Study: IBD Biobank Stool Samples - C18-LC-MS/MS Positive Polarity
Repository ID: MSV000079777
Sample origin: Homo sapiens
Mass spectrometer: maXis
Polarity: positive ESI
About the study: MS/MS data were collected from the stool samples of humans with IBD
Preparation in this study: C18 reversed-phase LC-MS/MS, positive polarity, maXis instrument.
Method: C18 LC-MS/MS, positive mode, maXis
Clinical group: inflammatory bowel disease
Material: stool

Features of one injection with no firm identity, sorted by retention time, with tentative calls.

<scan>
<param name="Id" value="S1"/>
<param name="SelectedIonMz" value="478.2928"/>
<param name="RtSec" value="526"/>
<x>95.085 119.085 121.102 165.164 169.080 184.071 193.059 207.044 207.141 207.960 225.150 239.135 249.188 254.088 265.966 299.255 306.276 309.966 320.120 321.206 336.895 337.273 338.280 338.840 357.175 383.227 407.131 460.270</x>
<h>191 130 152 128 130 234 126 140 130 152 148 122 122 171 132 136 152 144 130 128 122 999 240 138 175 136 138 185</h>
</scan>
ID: Tentative composition C23H45NO7P+.

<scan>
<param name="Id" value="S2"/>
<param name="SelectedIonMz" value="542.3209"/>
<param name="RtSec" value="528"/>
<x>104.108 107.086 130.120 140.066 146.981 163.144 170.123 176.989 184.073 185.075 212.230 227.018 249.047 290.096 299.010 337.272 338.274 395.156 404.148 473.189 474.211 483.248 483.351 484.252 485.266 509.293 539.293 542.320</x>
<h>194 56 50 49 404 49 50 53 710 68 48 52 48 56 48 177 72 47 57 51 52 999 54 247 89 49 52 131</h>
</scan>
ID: Probably LPC 18:2, C26H50NO7P, as [M+Na]+.
Annotated peaks: 542.320 precursor; 483.248 C23H41NaO7P+ (loss of C3H9N); 146.981 C2H5NaO4P+; 107.086 C8H11+

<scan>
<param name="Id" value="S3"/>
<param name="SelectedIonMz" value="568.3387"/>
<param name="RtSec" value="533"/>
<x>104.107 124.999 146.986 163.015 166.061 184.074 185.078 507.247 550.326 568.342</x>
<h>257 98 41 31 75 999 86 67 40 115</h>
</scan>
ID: Probably LPC 22:6, C30H50NO7P, as [M+H]+.
Annotated peaks: 568.342 precursor; 124.999 C2H6O4P+; 104.107 C5H14NO+

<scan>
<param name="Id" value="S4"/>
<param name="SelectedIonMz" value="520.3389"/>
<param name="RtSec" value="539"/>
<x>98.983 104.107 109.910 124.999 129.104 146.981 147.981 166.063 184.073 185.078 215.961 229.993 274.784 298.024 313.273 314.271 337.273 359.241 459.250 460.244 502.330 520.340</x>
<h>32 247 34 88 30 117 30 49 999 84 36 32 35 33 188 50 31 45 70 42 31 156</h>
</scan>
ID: A weak lead: LPC 18:2, C26H50NO7P, [M+H]+.
Annotated peaks: 520.340 precursor; 313.273 C19H37O3+; 184.073 C5H15NO4P+; 124.999 C2H6O4P+; 104.107 C5H14NO+

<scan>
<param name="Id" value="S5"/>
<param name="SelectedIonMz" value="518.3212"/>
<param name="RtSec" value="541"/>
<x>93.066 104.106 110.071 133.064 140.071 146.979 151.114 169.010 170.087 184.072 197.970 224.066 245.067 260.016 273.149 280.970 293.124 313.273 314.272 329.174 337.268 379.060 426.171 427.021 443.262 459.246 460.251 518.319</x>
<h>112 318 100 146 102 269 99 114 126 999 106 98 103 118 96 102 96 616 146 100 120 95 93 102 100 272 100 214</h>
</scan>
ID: Tentative composition C24H50NNaO7P+.
Annotated peaks: 518.319 precursor; 459.246 C21H41NaO7P+ (loss of C3H9N); 337.268 C19H38NaO3+; 329.174 C13H30O7P+; 313.273 C19H37O3+; 273.149 C17H21O3+; 140.071 C7H10NO2+; 133.064 C9H9O+; 104.106 C5H14NO+

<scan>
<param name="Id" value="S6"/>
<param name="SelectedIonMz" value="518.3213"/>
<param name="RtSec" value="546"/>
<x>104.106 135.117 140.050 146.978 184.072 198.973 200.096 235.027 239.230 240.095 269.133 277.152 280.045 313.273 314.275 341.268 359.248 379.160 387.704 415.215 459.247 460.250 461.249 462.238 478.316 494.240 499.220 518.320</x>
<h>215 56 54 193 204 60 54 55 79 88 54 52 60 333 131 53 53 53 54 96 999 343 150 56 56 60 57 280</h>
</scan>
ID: Probably LPC 16:0, C24H50NO7P, as [M+Na]+.
Annotated peaks: 518.320 precursor; 459.247 C21H41NaO7P+ (loss of C3H9N); 341.268 C20H37O4+; 313.273 C19H37O3+; 277.152 C11H27NaO4P+; 140.050 C10H6N+; 135.117 C10H15+; 104.106 C5H14NO+

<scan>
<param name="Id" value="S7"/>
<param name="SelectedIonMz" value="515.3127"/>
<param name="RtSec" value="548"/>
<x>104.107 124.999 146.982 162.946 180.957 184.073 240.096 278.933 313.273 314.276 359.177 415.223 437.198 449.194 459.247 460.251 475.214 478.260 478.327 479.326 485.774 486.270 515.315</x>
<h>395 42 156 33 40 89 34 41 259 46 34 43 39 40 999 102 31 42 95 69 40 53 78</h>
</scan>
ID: Losses from the precursor: C4H8 to 459.247. Small ions: 104.107 C5H14NO+. No formula scored well. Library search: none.

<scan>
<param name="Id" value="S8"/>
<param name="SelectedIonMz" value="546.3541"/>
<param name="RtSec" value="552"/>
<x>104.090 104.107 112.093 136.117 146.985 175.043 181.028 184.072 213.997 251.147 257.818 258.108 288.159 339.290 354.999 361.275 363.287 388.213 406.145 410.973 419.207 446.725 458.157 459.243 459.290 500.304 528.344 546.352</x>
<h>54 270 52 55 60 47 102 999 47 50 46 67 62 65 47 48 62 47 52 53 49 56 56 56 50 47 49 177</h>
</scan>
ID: Likely formula C28H52NO7P ([M+H]+, ion C28H53NO7P+). Class: Glycerophospholipids.
Annotated peaks: 546.352 precursor; 528.344 C28H51NO6P+ (loss of H2O); 363.287 C23H39O3+; 339.290 C21H39O3+; 288.159 C17H22NO3+; 258.108 C8H21NO6P+; 184.072 C5H15NO4P+; 146.985 C4H4O4P+; 104.107 C5H14NO+

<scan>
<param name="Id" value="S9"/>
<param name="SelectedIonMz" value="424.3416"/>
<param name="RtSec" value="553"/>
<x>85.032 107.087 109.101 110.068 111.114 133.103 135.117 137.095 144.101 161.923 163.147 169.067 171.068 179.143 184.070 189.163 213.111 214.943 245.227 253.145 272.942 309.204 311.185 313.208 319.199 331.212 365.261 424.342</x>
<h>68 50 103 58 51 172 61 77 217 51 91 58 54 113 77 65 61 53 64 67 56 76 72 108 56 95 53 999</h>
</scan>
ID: Small ions: 163.147 C12H19+, 135.117 C10H15+, 109.101 C8H13+. No formula scored well. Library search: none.

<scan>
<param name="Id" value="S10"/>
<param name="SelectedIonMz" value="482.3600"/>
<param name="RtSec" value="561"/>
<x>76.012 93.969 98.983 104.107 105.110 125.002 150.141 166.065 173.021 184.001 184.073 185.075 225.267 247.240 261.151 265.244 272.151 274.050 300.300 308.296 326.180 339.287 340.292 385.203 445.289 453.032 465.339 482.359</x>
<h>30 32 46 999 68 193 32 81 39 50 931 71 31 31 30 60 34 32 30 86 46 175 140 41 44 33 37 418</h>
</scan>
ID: Probably LPC O-16:0, C24H52NO6P, as [M+H]+.
Annotated peaks: 482.359 precursor; 339.287 C21H39O3+; 184.073 C5H15NO4P+; 104.107 C5H14NO+; 98.983 H4O4P+

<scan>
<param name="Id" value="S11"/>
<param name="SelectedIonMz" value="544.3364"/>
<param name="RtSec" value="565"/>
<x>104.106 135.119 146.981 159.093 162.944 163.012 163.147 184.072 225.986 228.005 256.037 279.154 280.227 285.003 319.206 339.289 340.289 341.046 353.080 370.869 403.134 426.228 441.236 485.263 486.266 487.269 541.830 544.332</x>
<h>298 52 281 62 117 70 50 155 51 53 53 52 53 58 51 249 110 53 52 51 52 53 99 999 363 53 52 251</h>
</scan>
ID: Likely formula C26H52NO7P ([M+Na]+, ion C26H52NNaO7P+).
Annotated peaks: 544.332 precursor; 485.263 C23H43NaO7P+ (loss of C3H9N); 441.236 C21H39NaO6P+; 339.289 C21H39O3+; 280.227 C17H30NO2+; 279.154 C14H24NaO4+; 163.147 C12H19+; 163.012 C3H9NaO4P+; 146.981 C2H5NaO4P+; 104.106 C5H14NO+

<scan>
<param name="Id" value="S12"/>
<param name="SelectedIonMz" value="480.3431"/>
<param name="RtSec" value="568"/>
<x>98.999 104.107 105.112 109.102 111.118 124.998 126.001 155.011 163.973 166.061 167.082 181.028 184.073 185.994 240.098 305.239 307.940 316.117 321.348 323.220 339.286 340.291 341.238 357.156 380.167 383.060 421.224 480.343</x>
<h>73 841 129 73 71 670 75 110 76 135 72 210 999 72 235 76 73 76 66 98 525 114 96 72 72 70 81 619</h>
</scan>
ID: Likely formula C24H50NO6P ([M+H]+, ion C24H51NO6P+). Class: Glycerophospholipids.
Annotated peaks: 480.343 precursor; 339.286 C21H39O3+; 240.098 C8H19NO5P+; 184.073 C5H15NO4P+; 167.082 C6H16O3P+; 166.061 C9H10O3+•; 155.011 C3H8O5P+; 124.998 C2H6O4P+; 104.107 C5H14NO+

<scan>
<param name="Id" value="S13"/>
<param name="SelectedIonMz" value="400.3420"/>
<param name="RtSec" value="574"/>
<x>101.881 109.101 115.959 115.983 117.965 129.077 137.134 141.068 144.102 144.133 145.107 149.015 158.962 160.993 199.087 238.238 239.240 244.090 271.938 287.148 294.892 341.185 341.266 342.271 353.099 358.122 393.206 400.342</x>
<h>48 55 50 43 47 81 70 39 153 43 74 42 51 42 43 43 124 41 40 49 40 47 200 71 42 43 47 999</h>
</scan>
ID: Composition C23H46NO4+; not identified further.

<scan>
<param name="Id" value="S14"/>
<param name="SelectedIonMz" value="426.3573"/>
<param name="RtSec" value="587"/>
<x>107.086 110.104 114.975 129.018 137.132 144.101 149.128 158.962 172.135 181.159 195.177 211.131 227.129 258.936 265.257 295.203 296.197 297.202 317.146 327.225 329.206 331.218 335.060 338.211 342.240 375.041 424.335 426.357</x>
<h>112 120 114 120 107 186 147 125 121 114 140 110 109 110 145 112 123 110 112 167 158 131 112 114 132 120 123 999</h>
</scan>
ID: Tentative composition C25H48NO4+. A better scan would help confirm this. Some main peaks are unassigned, so the spectrum may be mixed.

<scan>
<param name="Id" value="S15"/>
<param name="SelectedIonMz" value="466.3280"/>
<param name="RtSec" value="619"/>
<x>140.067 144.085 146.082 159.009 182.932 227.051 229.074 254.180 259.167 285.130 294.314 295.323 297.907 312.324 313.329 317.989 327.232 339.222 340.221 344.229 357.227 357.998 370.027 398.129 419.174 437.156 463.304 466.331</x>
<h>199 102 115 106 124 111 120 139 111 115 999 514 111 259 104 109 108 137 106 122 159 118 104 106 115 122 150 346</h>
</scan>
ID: Tentative composition C23H49NO6P+.

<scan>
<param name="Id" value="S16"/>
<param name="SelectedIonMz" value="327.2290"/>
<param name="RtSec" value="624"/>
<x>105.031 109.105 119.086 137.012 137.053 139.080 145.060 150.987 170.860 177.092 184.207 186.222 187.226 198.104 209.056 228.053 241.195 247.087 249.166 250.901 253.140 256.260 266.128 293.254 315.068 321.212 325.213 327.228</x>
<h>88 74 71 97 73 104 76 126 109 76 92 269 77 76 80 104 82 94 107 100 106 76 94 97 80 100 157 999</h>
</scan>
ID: Small ions: 145.060 C5H9N2O3+, 119.086 C9H11+. No formula scored well. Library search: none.

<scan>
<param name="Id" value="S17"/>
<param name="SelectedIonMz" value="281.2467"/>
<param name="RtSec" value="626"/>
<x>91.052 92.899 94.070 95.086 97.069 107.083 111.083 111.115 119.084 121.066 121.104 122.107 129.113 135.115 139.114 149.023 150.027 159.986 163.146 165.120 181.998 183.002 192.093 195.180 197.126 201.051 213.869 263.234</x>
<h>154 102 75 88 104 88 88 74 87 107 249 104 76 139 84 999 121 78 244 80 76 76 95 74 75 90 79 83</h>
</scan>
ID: Tentative composition C18H33O2+. Some main peaks are unassigned, so the spectrum may be mixed.

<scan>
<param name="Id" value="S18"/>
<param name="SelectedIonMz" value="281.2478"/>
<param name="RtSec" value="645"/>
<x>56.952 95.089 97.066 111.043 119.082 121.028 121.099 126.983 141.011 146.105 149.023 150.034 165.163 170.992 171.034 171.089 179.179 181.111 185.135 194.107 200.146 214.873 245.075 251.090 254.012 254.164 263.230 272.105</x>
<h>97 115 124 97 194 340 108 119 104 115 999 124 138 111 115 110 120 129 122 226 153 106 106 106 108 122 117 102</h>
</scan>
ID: Tentative composition C18H33O2+. Some main peaks are unassigned, so the spectrum may be mixed.

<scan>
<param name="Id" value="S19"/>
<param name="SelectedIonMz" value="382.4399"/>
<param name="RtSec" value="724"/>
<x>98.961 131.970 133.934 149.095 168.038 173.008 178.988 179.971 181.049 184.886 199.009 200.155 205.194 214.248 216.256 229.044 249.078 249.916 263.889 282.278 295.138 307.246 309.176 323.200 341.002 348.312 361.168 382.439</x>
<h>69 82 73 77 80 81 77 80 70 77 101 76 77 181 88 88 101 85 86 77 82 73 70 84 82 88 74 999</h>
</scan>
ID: Tentative composition C26H56N+. A better scan would help confirm this.
